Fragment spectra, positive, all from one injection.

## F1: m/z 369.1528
369.1526;1.000 <C16H26NaO8+ precursor>
352.1838;0.204
352.1472;0.191
334.1736;0.342
334.1358;0.175
333.1697;0.194
316.1631;0.158
306.1750;0.140
288.1672;0.173
287.1652;0.146
163.1118;0.143 <C11H15O+>
149.0600;0.217 <C9H9O2+>
121.1015;0.140 <C9H13+>
109.0652;0.147 <C7H9O+>
Annotation: Ion C16H26NaO8+, likely [M+Na]+ of C16H26O8; structure open. Another ion of the same compound would help confirm this. Confidence 0.84. tR 403 s.

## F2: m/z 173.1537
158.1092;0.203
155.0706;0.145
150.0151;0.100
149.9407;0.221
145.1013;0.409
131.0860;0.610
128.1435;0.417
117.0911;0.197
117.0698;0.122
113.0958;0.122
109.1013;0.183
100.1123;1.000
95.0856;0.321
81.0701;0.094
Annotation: Ion C10H21O2+, likely [M+H]+ of C10H20O2; structure open. tR 496 s.

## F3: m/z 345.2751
345.2700;0.078
327.1963;0.022
226.2168;1.000 <C14H28NO+>
Annotation: Ion C18H37N2O4+, likely [M+H]+ of C18H36N2O4; structure open. Class: Carboxylic acids and derivatives. Confidence 0.88. tR 506 s.
Chance of each structure for C18H36N2O4 [M+H]+: CCCCCCCCCCCC(=O)NCCN(CCO)CC(=O)O: 0.41; something else: 0.59

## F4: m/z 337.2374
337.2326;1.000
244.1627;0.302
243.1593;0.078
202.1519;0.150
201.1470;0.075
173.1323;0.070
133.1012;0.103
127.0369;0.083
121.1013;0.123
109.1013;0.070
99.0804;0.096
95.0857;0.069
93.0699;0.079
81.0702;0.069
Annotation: Low-mass fragments fit 173.1323 C13H17+, 133.1012 C10H13+, 121.1013 C9H13+, 109.1013 C8H13+, 99.0804 C6H11O+, 95.0857 C7H11+, 93.0699 C7H9+, 81.0702 C6H9+. Formula: undetermined. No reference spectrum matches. tR 582 s.

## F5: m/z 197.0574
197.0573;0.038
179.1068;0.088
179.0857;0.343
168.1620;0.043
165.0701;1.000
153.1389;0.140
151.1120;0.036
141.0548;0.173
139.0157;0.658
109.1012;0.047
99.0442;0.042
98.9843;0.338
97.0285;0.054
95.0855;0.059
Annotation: Low-mass fragments fit 141.0548 C7H9O3+, 97.0285 C5H5O2+. Formula: undetermined. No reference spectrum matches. tR 601 s.

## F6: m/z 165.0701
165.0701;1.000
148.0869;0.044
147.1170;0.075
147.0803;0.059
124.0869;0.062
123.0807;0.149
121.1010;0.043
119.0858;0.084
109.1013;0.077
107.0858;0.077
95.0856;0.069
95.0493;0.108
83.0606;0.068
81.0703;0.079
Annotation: Formula: undetermined. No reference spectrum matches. tR 604 s.

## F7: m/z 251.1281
233.1884;0.029
233.1537;0.189
233.0970;0.065
215.1804;0.044
177.0548;0.174 <C10H9O3+ (loss of C4H10O)>
175.1486;0.034
159.1172;0.027
149.0235;1.000 <C8H5O3+>
135.1171;0.035
133.1014;0.027
123.0809;0.031
109.1013;0.028
107.0857;0.032
95.0857;0.058 <C7H11+>
Annotation: Ion C14H19O4+, likely [M+H]+ of C14H18O4; structure open. Class: Benzene and substituted derivatives. Confidence 0.95. tR 610 s.
Chance of each structure for C14H18O4 [M+H]+: 2-O-butyl 1-O-ethyl benzene-1,2-dicarboxylate, CCCCOC(=O)c1ccccc1C(=O)OCC: 0.30; 1-O-ethyl 2-O-(2-methylpropyl) benzene-1,2-dicarboxylate, CCOC(=O)c1ccccc1C(=O)OCC(C)C: 0.04; something else: 0.66

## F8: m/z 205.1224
205.1224;1.000 <C13H17O2+ precursor>
187.1482;0.236
187.1117;0.156 <C13H15O+ (loss of H2O)>
163.1121;0.124 <C11H15O+ (loss of C2H2O)>
161.0964;0.136 <C11H13O+ (loss of C2H4O)>
159.1169;0.124 <C12H15+ (loss of CH2O2)>
149.0964;0.183 <C10H13O+ (loss of C3H4O)>
149.0238;0.362
145.1015;0.319 <C11H13+ (loss of C2H4O2)>
131.0858;0.180 <C10H11+ (loss of C3H6O2)>
121.1011;0.143 <C9H13+ (loss of C4H4O2)>
119.0858;0.120 <C9H11+ (loss of C4H6O2)>
107.0857;0.187 <C8H11+ (loss of C5H6O2)>
87.0442;0.121 <C4H7O2+>
Annotation: The ion is C13H17O2+. May be an in-source fragment. Confidence 0.99. tR 611 s.

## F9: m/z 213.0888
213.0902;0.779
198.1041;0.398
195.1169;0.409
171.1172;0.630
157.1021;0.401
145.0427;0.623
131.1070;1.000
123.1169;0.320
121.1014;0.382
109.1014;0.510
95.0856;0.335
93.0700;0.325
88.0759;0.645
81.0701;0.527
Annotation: Low-mass fragments fit 131.1070 C7H15O2+, 121.1014 C9H13+, 109.1014 C8H13+, 95.0856 C7H11+, 93.0700 C7H9+, 88.0759 C4H10NO+, 81.0701 C6H9+. Formula: undetermined. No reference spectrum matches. tR 613 s.

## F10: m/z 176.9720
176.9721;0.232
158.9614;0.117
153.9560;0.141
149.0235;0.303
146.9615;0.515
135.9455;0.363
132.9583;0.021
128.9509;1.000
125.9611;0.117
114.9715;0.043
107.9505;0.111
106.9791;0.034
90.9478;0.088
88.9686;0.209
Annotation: Reads as inorganic or metal-containing ion. Confidence 0.80. tR 812 s.

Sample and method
Source given for the study: environmental samples
Instrument: Q Exactive
Setting: coral reef
Material: reef water dissolved organic matter
Study: Moorea2021 Diel PearlJam Recharge
